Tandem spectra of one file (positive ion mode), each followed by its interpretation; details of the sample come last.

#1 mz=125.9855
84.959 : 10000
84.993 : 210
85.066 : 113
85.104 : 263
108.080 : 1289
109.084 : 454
Likely inorganic or metal-containing ion. Confidence 0.80. Elutes at 1.1 min.

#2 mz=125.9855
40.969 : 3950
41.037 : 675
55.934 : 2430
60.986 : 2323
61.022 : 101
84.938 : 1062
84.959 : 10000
Likely inorganic or metal-containing ion. Confidence 0.80. Elutes at 1.1 min.

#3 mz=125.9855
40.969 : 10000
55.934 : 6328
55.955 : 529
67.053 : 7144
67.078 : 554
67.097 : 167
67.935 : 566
Likely inorganic or metal-containing ion. Confidence 0.80. Elutes at 1.1 min.

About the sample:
Species: Aspergillus section Flavi
MS platform: Agilent Quadrupole Time-of-Flight LC/MS
Medium: Czapek yeast agar (CYA)
Extract: isopropanol:ethyl acetate (1:3) with 1% formic acid
Material: agar culture plugs
Time: 7 days
Dataset: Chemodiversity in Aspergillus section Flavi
